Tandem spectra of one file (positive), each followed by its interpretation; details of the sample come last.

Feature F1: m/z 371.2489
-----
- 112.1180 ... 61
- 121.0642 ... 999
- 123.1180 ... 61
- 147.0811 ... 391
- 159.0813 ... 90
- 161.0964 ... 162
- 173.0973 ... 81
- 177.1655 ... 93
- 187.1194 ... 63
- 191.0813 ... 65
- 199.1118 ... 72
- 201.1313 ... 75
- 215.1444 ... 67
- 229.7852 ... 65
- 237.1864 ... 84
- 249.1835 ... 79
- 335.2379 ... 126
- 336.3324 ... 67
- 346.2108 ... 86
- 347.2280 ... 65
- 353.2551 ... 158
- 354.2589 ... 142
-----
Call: Unknown. It comes off at 339 s.

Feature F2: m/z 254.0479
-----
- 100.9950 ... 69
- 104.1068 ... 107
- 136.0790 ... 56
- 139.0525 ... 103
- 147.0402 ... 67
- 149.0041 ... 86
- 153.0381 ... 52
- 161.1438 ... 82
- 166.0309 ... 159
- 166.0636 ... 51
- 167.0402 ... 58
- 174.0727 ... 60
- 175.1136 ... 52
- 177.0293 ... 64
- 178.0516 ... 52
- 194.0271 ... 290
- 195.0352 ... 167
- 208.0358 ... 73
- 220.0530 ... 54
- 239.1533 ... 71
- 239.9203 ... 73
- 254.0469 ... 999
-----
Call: Ion C11H12NO4S+, likely [M+H]+ of C11H11NO4S; structure open. It comes off at 163 s.

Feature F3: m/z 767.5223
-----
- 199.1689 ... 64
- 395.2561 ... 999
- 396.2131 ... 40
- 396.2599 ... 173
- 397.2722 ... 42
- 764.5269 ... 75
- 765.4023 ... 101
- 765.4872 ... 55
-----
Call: Tentative composition C48H72NaO6+. It comes off at 393 s.
Peak formulas, by exact mass: 199.1689 = C12H23O2+

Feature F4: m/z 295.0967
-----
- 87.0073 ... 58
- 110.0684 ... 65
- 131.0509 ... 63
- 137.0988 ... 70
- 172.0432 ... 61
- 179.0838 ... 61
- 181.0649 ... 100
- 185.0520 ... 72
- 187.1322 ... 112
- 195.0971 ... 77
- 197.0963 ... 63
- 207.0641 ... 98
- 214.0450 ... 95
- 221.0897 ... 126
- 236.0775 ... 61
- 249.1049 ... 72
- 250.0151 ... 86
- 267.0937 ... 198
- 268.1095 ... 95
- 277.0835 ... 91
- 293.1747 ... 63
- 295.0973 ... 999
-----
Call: Tentative composition C18H15O4+. It comes off at 193 s.

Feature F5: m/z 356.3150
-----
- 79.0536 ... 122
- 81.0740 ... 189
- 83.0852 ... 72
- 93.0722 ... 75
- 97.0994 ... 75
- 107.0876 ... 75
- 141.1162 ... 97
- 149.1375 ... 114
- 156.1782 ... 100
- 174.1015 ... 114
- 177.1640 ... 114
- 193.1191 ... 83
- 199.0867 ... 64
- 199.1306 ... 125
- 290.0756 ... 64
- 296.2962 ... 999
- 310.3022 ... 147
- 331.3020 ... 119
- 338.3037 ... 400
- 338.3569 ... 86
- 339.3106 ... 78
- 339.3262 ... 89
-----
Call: Losses from the precursor: H2O to 338.3037. Small ions: 83.0852 C6H11+, 79.0536 C6H7+. It comes off at 364 s.

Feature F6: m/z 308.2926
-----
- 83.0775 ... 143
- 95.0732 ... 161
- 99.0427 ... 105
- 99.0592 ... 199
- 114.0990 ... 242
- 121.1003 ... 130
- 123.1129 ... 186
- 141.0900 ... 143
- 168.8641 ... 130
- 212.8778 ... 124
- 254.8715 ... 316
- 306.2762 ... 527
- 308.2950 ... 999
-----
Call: Tentative composition C20H38NO+. A better scan would help confirm this. It comes off at 457 s.

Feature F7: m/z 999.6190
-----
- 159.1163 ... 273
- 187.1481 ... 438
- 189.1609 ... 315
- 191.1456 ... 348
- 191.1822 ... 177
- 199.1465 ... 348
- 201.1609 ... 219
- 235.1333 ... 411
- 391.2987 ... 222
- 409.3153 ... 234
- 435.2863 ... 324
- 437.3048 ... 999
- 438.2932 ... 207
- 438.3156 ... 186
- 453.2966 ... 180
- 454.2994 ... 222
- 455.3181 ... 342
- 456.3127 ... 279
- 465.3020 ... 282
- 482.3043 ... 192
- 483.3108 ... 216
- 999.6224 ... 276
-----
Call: Small ions: 159.1163 C12H15+. It comes off at 341 s.

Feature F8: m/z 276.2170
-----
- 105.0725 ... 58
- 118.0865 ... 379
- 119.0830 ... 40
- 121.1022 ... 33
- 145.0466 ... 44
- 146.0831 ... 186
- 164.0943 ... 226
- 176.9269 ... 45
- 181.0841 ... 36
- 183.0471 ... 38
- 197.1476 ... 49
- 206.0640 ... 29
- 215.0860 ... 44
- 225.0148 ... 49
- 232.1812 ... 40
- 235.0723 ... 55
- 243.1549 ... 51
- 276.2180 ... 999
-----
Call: Composition C14H30NO4+; not identified further. A better scan would help confirm this. It comes off at 194 s.

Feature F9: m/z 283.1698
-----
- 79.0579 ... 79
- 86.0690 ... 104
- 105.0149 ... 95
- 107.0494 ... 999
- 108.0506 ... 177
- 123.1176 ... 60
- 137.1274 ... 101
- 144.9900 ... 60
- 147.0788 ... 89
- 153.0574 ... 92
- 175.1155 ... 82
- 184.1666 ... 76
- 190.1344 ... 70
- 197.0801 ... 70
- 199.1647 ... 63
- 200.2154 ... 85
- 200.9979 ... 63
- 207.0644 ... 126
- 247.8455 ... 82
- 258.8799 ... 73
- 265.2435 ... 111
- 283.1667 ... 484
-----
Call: Tentative composition C19H23O2+. It comes off at 269 s.
Peak formulas, by exact mass: 107.0494 = C7H7O+ (loss of C12H16O); 283.1667 = C19H23O2+ precursor

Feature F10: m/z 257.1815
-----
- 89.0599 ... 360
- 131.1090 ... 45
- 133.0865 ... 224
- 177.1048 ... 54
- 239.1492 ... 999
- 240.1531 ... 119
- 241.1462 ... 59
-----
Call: Not annotated. It comes off at 107 s.

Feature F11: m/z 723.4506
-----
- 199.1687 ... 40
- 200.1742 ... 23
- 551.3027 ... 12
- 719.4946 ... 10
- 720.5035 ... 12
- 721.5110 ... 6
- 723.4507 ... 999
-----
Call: [M+Na]+ of C34H68O14; best candidate, uncertain: CCCCCCCCCC(=O)OCCOCCOCCOCCOCCOCCOCCOCCOCCOCCOCCOCCO. Class: Fatty Acyls. Another ion of the same compound would help confirm this. It comes off at 336 s.
Peak formulas, by exact mass: 199.1687 = C12H23O2+; 551.3027 = C24H48NaO12+ (loss of C10H20O2); 723.4507 = C34H68NaO14+ precursor

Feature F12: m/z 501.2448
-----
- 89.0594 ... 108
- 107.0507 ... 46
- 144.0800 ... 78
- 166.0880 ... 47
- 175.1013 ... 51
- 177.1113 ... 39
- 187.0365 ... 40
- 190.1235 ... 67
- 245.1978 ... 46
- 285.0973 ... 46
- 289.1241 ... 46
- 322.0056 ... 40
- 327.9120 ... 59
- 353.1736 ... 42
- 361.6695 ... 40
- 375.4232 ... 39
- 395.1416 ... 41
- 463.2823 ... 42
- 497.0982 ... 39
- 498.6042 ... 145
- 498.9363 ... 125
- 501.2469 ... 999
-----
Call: Tentative composition C26H38NaO8+. Another ion of the same compound would help confirm this. It comes off at 224 s.

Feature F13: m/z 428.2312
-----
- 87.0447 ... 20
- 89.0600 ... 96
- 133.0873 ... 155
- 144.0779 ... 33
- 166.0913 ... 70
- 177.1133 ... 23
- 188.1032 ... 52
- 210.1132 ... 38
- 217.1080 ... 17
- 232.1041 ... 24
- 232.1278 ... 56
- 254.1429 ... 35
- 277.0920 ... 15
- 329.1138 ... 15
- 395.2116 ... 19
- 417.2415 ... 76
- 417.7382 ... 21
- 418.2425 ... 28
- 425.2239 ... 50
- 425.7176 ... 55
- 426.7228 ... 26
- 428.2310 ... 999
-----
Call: Small ions: 89.0600 C4H9O2+, 87.0447 C4H7O2+. Often a marker: 89.0600 (polyethylene glycol unit); isomers are possible. It comes off at 194 s.

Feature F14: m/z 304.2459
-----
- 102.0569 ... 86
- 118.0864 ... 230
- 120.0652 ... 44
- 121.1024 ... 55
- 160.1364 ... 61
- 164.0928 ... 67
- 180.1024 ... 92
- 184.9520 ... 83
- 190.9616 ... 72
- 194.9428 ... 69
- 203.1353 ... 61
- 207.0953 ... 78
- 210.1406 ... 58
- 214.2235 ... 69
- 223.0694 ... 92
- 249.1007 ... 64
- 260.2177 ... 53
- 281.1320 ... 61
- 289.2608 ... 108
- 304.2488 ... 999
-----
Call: Tentative composition C16H34NO4+. A better scan would help confirm this. It comes off at 242 s.

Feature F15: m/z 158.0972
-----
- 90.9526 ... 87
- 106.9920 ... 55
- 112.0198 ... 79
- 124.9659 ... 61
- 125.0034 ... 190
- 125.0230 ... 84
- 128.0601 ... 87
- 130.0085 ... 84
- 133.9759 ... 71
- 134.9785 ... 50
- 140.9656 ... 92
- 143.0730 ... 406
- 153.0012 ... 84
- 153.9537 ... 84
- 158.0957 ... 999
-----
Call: Composition C11H12N+; not identified further. A better scan would help confirm this. It comes off at 130 s.

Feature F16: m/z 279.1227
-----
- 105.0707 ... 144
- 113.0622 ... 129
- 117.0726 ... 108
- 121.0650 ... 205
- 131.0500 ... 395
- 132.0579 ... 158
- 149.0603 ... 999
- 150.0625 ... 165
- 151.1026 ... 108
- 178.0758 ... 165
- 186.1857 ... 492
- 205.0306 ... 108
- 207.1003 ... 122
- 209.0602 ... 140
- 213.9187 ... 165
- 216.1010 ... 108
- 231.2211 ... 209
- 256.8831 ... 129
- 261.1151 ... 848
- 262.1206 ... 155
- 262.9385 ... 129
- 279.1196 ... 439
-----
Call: Composition C15H19O5+; not identified further. It comes off at 218 s.

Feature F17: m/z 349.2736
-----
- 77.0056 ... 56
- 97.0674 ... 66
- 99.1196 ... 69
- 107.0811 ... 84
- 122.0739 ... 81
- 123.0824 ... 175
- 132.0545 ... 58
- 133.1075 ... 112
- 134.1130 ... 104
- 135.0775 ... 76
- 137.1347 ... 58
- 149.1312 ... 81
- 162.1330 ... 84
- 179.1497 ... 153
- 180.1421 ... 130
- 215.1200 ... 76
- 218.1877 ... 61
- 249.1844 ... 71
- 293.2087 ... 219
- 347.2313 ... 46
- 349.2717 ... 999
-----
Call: Tentative composition C22H37O3+. It comes off at 389 s.

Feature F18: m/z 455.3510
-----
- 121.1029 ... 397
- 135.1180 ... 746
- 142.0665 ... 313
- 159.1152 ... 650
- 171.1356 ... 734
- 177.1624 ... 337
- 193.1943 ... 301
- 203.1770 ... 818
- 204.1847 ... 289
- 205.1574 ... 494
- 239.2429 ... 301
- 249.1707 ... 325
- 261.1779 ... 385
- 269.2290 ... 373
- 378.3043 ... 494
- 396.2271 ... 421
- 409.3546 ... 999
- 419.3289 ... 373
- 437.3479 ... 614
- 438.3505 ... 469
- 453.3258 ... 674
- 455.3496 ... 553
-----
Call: Composition C30H47O3+; not identified further. Some main peaks are unassigned, so the spectrum may be mixed. It comes off at 443 s.

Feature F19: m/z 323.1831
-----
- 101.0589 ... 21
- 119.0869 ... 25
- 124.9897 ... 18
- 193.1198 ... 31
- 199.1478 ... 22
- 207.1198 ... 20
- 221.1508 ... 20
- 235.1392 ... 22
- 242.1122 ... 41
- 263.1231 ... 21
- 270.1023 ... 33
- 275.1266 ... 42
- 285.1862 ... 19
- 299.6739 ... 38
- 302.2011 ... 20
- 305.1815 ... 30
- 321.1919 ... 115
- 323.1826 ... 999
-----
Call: Tentative composition C16H28NaO5+. Another ion of the same compound would help confirm this. It comes off at 259 s.

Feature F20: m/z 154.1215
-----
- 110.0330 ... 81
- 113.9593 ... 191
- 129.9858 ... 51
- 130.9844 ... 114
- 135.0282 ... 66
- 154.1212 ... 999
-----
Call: Tentative composition C9H16NO+. A better scan would help confirm this. It comes off at 33 s.

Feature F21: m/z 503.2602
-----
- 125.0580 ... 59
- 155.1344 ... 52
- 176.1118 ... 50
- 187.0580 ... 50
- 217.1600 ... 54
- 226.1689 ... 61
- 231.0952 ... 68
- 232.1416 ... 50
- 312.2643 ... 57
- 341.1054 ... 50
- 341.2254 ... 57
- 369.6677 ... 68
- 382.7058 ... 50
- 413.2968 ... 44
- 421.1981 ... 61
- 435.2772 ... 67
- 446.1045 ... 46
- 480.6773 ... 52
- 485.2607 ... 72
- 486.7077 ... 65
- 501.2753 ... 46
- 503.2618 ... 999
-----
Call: Tentative composition C26H40NaO8+. A better scan would help confirm this. It comes off at 230 s.

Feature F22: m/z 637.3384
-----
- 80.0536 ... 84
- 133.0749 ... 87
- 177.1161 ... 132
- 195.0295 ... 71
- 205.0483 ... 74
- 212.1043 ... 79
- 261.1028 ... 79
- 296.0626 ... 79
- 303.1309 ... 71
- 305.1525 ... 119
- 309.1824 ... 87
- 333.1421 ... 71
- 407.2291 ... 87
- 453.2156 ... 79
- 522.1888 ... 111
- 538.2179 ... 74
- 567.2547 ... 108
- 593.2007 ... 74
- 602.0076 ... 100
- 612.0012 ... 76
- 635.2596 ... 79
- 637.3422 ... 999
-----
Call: Tentative composition C28H54NaO14+. Another ion of the same compound would help confirm this. It comes off at 220 s.

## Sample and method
Species: Homo sapiens
Instrument: maXis
Study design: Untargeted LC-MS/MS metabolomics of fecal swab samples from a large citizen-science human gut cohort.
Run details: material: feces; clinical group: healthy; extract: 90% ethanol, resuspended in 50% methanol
Title: AmericanGut3K dataset
